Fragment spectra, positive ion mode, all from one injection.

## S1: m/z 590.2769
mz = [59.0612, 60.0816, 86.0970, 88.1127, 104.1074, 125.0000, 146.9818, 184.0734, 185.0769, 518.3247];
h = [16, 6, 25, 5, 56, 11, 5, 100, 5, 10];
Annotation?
Candidate ion formulas, none certain: C32H45KN3O3S+, score 0.52. Top candidate: [M+K]+ of C32H45N3O3S. Under C32H45KN3O3S+: fragments: 125.0000 C4H6KO2+, 104.1074 C5H14NO+, 88.1127 C5H14N+, 86.0970 C5H12N+, 60.0816 C3H10N+, 59.0612 C2H7N2+. Observed at 67 s.

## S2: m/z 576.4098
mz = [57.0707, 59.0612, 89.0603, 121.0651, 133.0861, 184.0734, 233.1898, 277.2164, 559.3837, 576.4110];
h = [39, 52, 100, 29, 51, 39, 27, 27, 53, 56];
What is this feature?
Precursor loses NH3 to 559.3837. Low-mass fragments fit 89.0603 C4H9O2+, 59.0612 C2H7N2+, 57.0707 C4H9+. Possible markers: 89.0603 (polyethylene glycol unit). Observed at 68 s.

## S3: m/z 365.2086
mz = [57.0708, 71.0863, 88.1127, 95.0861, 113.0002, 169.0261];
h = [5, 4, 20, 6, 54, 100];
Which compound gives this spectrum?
Low-mass fragments fit 95.0861 C7H11+, 88.1127 C5H14N+, 57.0708 C4H9+. Observed at 64 s.

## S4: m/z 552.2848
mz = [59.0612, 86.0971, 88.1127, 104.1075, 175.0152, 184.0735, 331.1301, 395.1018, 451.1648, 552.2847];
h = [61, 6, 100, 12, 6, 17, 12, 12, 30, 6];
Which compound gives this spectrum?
Low-mass fragments fit 104.1075 C5H14NO+, 88.1127 C5H14N+, 86.0971 C5H12N+, 59.0612 C2H7N2+. Observed at 63 s.

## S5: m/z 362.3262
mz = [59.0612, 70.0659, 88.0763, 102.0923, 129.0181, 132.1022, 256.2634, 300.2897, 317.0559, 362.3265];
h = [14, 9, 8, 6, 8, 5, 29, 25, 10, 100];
label = ["", "C4H8N+", "C4H10NO+", "C5H12NO+", "", "C6H14NO2+", "C16H34NO+", "C18H38NO2+ loss of C2H6O2", "", "precursor"]
Annotation?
Tentative composition C20H44NO4+. Observed at 63 s.
Ranked candidates: CCCCCCCCCCCCN(CCOCCO)CCOCCO as [M+H]+ (0.09); CCCCCCCCCCCC[N+](CCO)(CCO)CCOCCO as [M]+ (in silico) (0.06); not listed (0.85)

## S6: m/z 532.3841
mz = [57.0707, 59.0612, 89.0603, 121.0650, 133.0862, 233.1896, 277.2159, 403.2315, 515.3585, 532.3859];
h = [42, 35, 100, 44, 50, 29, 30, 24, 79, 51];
label = ["C4H9+", "", "", "C8H9O+", "", "C16H25O+", "C18H29O2+", "C20H35O8+", "C28H51O8+ loss of NH3", "precursor"]
Annotation?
Tentatively CC(C)(C)CC(C)(C)c1ccc(OCCOCCOCCOCCOCCOCCOCCO)cc1 (C28H50O8, [M+NH4]+). Class: Benzene and substituted derivatives. Observed at 69 s.
Ranked candidates for C28H50O8 [M+NH4]+: CC(C)(C)CC(C)(C)c1ccc(OCCOCCOCCOCCOCCOCCOCCO)cc1 (0.70); CCCCCCCCc1ccc(OCCOCCOCCOCCOCCOCCOCCO)cc1 (0.06); not listed (0.24)

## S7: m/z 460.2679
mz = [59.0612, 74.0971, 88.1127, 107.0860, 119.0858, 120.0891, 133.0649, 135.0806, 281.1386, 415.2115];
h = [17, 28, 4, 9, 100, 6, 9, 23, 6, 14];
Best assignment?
Precursor loses C2H7N to 415.2115. Low-mass fragments fit 119.0858 C9H11+, 107.0860 C8H11+, 74.0971 C4H12N+, 59.0612 C2H7N2+. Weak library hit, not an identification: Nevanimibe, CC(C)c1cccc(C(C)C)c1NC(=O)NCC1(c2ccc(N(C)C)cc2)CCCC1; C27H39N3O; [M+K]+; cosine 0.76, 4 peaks. Observed at 68 s.

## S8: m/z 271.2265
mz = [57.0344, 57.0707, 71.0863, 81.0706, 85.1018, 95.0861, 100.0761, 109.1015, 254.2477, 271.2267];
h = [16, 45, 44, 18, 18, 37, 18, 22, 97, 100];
label = ["C3H5O+", "C4H9+", "C5H11+", "C6H9+", "C6H13+", "C7H11+", "", "C8H13+", "", "precursor"]
Best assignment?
The ion is C16H31O3+. Observed at 64 s.

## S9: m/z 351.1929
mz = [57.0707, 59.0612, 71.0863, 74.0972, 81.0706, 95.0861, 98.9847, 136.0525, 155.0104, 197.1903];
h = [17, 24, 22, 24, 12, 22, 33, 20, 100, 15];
label = ["C4H9+", "", "C5H11+", "", "C6H9+", "C7H11+", "H4O4P+", "C8H8O2+•", "C3H8O5P+", "C13H25O+"]
What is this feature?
Probably LPA 13:0, C16H33O7P, as [M+H-H2O]+. Observed at 65 s.

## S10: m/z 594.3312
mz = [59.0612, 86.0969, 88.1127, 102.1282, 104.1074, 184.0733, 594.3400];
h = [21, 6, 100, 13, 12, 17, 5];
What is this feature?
Low-mass fragments fit 104.1074 C5H14NO+, 102.1282 C6H16N+, 88.1127 C5H14N+, 86.0969 C5H12N+, 59.0612 C2H7N2+. Observed at 62 s.

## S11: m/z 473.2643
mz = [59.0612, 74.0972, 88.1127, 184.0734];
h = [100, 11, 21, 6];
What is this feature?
The ion is C22H43NaO7P+. This ion alone may not settle the call. Some main peaks are unassigned, so the spectrum may be mixed. Observed at 68 s.

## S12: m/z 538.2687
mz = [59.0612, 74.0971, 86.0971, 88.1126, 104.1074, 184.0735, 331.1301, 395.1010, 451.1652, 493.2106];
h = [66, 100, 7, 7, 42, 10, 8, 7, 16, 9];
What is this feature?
Low-mass fragments fit 104.1074 C5H14NO+, 88.1126 C5H14N+, 86.0971 C5H12N+, 74.0971 C4H12N+, 59.0612 C2H7N2+. Possible markers: 104.1074 (choline). Observed at 64 s.

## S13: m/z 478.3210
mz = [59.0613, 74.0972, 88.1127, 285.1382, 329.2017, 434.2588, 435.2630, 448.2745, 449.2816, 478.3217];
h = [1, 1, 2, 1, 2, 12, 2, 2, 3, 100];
label = ["C2H7N2+", "C4H12N+", "C5H14N+", "C20H17N2+", "C23H25N2+", "C30H32N3+ loss of C3H8", "", "C31H34N3+ loss of C2H6", "C31H35N3+•", "precursor"]
Best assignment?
Tentatively CCN=C1C=CC(=C(c2ccc(N(CC)CC)cc2)c2ccc(N(CC)CC)cc2)c2ccccc21 (C33H39N3, [M+H]+). Class: Benzene and substituted derivatives. Observed at 63 s.
Ranked candidates: CCN=C1C=CC(=C(c2ccc(N(CC)CC)cc2)c2ccc(N(CC)CC)cc2)c2ccccc21 as [M+H]+ (0.51); cascade blue, CCNc1cc(C(=C2C=CC(=[N+](CC)CC)C=C2)c2ccc(N(CC)CC)cc2)cc2ccccc12 as [M]+ (0.08); CCN=C1C=C(c2ccc(N(CC)CC)cc2)C(=Cc2ccc(N(CC)CC)cc2)c2ccccc21 as [M+H]+ (0.06); not listed (0.35)

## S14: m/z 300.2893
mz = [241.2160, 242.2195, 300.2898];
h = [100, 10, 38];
label = ["C15H29O2+ loss of C3H9N", "", "precursor"]
Best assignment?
C18H38NO2+; most likely C18H38NO2 as [M]+. No structure assigned. Observed at 62 s.
Ranked candidates for C18H38NO2 [M]+: trimethyl(2-tridecanoyloxyethyl)azanium, CCCCCCCCCCCCC(=O)OCC[N+](C)(C)C (in silico) (0.20); not listed (0.80)

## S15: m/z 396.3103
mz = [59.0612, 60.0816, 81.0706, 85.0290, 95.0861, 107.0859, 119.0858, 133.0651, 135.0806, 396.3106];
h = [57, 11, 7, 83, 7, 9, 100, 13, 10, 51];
label = ["", "C3H10N+", "C6H9+", "C4H5O2+", "C7H11+", "C8H11+", "C9H11+", "C9H9O+", "C9H11O+", "precursor"]
Best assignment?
Tentative composition C23H42NO4+. Observed at 62 s.

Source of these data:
Run type: pooled QC
Dataset: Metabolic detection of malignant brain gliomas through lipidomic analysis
Tags: Malignant brain gliomas, Lipidomics
Accession: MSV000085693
